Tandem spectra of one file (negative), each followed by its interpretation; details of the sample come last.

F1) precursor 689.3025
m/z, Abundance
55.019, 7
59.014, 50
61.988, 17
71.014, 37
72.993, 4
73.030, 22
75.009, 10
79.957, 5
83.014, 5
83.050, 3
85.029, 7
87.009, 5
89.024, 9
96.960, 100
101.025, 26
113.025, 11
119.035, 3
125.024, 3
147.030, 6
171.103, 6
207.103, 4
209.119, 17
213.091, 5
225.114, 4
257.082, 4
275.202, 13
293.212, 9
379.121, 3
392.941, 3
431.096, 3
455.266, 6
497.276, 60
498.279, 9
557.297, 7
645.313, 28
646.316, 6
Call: Ion formula probably C32H49O16-. Energy setting: 27.5.
Peak formulas, by exact mass: 55.019 C3H3O-; 59.014 C2H3O2-; 71.014 C3H3O2-; 72.993 C2HO3-; 73.030 C3H5O2-; 75.009 C2H3O3-; 83.014 C4H3O2-; 85.029 C4H5O2-; 87.009 C3H3O3-; 89.024 C3H5O3-; 101.025 C4H5O3-; 113.025 C5H5O3-; 147.030 C5H7O5-; 171.103 C9H15O3-; 209.119 C12H17O3-; 275.202 C18H27O2-; 293.212 C18H29O3-; 455.266 C24H39O8-; 497.276 C26H41O9-; 557.297 C28H45O11-; 645.313 C31H49O14- loss of CO2

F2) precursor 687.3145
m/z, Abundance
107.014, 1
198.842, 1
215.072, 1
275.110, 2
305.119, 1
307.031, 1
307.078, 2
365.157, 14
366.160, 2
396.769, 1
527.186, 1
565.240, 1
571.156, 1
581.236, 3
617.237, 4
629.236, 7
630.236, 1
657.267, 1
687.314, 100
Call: Formula candidates: C35H47N2O12-, score 0.19. Energy setting: 27.5.

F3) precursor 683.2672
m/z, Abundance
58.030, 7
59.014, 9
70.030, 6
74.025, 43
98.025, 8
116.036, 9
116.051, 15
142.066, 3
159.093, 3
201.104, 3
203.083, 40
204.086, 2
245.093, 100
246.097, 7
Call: Formula candidates: C31H43N2O15-, score 0.70. Under C31H43N2O15-: peaks explained: 245.093 C13H13N2O3-, 203.083 C11H11N2O2-, 116.051 C8H6N-, 116.036 C4H6NO3-, 98.025 C4H4NO2-, 74.025 C2H4NO2-, 70.030 C3H4NO-, 59.014 C2H3O2-, 58.030 C2H4NO-. Energy setting: 27.5.

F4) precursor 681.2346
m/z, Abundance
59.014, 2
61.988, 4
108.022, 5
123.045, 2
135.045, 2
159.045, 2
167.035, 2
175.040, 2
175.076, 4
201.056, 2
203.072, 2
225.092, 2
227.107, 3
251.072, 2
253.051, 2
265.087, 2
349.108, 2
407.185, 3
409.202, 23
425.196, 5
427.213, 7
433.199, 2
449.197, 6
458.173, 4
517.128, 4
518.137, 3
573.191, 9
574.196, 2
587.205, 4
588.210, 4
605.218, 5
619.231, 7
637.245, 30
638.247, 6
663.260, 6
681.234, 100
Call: Precursor loses CO2 to 637.245. Small ions: 123.045 C7H7O2-, 59.014 C2H3O2-. Energy setting: 27.5.

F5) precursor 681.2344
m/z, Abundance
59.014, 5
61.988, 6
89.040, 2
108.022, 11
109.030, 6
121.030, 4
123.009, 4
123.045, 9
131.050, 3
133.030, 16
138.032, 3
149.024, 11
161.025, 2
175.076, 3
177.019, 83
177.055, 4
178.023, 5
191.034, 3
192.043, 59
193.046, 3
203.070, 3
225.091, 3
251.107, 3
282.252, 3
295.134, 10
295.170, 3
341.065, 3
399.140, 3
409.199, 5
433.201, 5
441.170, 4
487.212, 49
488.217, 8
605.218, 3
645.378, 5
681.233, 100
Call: Small ions: 149.024 C8H5O3-, 123.045 C7H7O2-, 109.030 C6H5O2-, 59.014 C2H3O2-. Energy setting: 27.5.

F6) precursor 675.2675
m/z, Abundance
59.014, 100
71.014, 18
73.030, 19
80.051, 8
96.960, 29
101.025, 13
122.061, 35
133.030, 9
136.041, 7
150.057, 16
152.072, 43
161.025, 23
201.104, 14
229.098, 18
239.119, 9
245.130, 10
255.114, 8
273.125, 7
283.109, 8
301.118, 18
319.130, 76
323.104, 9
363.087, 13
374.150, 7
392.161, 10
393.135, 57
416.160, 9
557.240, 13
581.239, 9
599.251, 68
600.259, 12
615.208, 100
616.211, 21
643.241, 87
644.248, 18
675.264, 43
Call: Precursor loses CH4O to 643.241. Small ions: 152.072 C8H10NO2-, 122.061 C7H8NO-, 101.025 C4H5O3-, 80.051 C5H6N-, 73.030 C3H5O2-, 71.014 C3H3O2-, 59.014 C2H3O2-. Energy setting: 27.5.

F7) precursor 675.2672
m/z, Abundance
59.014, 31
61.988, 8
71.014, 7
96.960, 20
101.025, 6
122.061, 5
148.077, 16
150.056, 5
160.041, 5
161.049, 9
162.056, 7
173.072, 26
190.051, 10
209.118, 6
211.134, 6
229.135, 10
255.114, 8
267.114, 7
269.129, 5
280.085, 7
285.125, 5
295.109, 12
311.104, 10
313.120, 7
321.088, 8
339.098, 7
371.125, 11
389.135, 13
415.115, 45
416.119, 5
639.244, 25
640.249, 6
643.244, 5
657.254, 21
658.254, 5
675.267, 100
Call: Formula candidates: C33H41F2N4O7S-, score 0.50. Small ions: 122.061 C7H8NO-, 101.025 C4H5O3-, 71.014 C3H3O2-, 59.014 C2H3O2-. Energy setting: 27.5.

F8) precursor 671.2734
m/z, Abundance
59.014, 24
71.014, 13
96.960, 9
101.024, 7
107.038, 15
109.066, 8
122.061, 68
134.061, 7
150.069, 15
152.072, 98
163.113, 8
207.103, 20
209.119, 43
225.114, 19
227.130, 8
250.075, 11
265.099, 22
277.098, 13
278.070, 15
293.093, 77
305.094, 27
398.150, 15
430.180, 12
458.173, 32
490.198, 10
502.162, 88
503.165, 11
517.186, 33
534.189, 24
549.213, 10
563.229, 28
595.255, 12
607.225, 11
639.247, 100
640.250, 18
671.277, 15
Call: Precursor loses CH4O to 639.247. Small ions: 163.113 C11H15O-, 152.072 C8H10NO2-, 122.061 C7H8NO-, 109.066 C7H9O-, 101.024 C4H5O3-, 71.014 C3H3O2-, 59.014 C2H3O2-. Energy setting: 27.5.

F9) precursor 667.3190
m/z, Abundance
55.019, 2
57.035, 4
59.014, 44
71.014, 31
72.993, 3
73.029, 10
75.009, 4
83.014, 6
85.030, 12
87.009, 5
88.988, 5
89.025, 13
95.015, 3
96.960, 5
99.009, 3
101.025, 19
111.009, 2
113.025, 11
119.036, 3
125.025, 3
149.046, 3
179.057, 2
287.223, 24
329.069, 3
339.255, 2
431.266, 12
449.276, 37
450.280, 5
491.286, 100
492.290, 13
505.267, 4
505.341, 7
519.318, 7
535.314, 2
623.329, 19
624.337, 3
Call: C30H51O16-; most likely C30H52O16 as [M-H]-. No structure assigned. Energy setting: 27.5.
Peak formulas, by exact mass: 57.035 C3H5O-; 59.014 C2H3O2-; 71.014 C3H3O2-; 73.029 C3H5O2-; 75.009 C2H3O3-; 83.014 C4H3O2-; 85.030 C4H5O2-; 87.009 C3H3O3-; 88.988 C2HO4-; 89.025 C3H5O3-; 101.025 C4H5O3-; 113.025 C5H5O3-; 287.223 C16H31O4-; 431.266 C22H39O8-; 449.276 C22H41O9-; 491.286 C24H43O10-; 519.318 C26H47O10-; 623.329 C29H51O14- loss of CO2

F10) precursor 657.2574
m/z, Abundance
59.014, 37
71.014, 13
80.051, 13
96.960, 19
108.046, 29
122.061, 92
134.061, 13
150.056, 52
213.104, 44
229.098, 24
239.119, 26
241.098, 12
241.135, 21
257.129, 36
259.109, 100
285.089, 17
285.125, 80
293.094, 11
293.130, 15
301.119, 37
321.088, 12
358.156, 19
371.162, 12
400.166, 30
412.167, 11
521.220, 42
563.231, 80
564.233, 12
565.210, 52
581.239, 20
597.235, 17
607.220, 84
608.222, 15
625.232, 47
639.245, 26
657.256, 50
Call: Formula candidates: C35H37N4O9-, score 0.42. Precursor loses CH4O to 625.232. Small ions: 134.061 C8H8NO-, 122.061 C7H8NO-, 108.046 C6H6NO-, 80.051 C5H6N-, 71.014 C3H3O2-, 59.014 C2H3O2-. Energy setting: 27.5.

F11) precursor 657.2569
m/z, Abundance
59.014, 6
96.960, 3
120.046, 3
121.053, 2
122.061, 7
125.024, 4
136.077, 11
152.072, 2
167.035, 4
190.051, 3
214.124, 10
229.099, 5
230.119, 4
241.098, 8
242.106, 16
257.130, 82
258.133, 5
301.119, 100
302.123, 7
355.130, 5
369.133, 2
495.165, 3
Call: Ion formula probably C35H37N4O9-. Energy setting: 27.5.
Peak formulas, by exact mass: 59.014 C2H3O2-; 122.061 C7H8NO-; 125.024 C6H5O3-; 136.077 C8H10NO-; 214.124 C14H16NO-; 229.099 C13H13N2O2-; 241.098 C14H13N2O2-; 242.106 C14H14N2O2-•; 257.130 C15H17N2O2-; 301.119 C16H17N2O4-; 355.130 C19H19N2O5-

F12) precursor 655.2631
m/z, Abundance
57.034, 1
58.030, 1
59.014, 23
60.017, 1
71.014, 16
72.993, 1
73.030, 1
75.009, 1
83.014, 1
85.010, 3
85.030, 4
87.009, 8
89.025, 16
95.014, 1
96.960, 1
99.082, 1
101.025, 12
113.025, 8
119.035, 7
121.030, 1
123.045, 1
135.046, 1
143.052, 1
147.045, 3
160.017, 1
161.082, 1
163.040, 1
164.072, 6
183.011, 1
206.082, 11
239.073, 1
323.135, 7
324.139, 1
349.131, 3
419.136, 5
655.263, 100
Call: Formula candidates: C32H39N4O11-, score 0.13. Small ions: 161.082 C7H13O4-, 119.035 C4H7O4-, 113.025 C5H5O3-, 101.025 C4H5O3-, 99.082 C6H11O-, 89.025 C3H5O3-, 87.009 C3H3O3-, 85.030 C4H5O2-, 83.014 C4H3O2-, 72.993 C2HO3-, 71.014 C3H3O2-, 59.014 C2H3O2-, 58.030 C2H4NO-. Commonly read as 113.025 (hexuronic acid or hexose fragment), 89.025 (lactate), though other structures fit. Energy setting: 27.5.

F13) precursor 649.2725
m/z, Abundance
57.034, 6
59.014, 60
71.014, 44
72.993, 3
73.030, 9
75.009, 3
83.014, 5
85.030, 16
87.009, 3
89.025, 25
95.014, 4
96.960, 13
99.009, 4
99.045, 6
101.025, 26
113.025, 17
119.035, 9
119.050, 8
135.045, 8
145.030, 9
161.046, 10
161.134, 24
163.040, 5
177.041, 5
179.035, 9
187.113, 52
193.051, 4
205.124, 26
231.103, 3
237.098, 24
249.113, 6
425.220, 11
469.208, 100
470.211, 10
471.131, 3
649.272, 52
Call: Ion formula probably C29H45O16-. Energy setting: 27.5.
Peak formulas, by exact mass: 57.034 C3H5O-; 59.014 C2H3O2-; 71.014 C3H3O2-; 73.030 C3H5O2-; 83.014 C4H3O2-; 85.030 C4H5O2-; 89.025 C3H5O3-; 99.045 C5H7O2-; 101.025 C4H5O3-; 113.025 C5H5O3-; 119.035 C4H7O4-; 119.050 C8H7O-; 135.045 C8H7O2-; 145.030 C9H5O2-; 161.046 C6H9O5-; 161.134 C12H17-; 163.040 C9H7O3-; 177.041 C6H9O6-; 179.035 C9H7O4-; 187.113 C13H15O-; 205.124 C13H17O2-; 237.098 C9H17O7-; 249.113 C14H17O4-; 425.220 C22H33O8-; 469.208 C23H33O10-; 649.272 precursor

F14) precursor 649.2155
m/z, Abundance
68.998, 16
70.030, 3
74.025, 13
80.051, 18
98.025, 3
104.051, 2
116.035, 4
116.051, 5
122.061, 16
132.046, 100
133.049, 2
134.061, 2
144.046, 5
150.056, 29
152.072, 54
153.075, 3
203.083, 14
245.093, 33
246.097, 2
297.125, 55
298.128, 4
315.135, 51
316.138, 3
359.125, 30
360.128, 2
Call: Formula candidates: C32H33N4O11-, score 0.20. Small ions: 152.072 C8H10NO2-, 122.061 C7H8NO-, 116.051 C8H6N-, 80.051 C5H6N-, 74.025 C2H4NO2-. Energy setting: 27.5.

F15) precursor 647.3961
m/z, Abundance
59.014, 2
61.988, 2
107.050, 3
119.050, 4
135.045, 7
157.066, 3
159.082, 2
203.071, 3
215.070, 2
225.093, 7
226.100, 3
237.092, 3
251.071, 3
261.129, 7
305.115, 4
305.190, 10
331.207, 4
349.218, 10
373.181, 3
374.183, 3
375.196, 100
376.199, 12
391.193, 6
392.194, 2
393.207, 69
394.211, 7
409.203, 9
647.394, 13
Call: Ion formula probably C40H55O7-. Energy setting: 27.5.
Peak formulas, by exact mass: 135.045 C8H7O2-; 225.093 C15H13O2-; 261.129 C19H17O-; 331.207 C24H27O-; 349.218 C24H29O2-; 375.196 C25H27O3-; 391.193 C25H27O4-; 393.207 C25H29O4-; 409.203 C25H29O5-; 647.394 precursor

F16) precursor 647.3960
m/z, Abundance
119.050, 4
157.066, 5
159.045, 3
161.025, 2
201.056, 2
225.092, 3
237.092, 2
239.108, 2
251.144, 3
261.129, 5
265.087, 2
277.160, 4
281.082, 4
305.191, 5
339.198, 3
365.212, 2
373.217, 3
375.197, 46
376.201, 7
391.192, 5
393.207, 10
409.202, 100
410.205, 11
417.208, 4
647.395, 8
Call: Ion formula probably C40H55O7-. Energy setting: 27.5.
Peak formulas, by exact mass: 119.050 C8H7O-; 157.066 C11H9O-; 261.129 C19H17O-; 277.160 C20H21O-; 281.082 C17H13O4-; 305.191 C22H25O-; 375.197 C25H27O3-; 391.192 C25H27O4-; 393.207 C25H29O4-; 409.202 C25H29O5-; 417.208 C27H29O4-; 647.395 precursor

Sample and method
Study organism: Amorpha fruticosa
Mass spectrometer: Q Exactive
Data set: Reference metabolome of Amorpha fruticosa, several tissues, redundant spectra removed
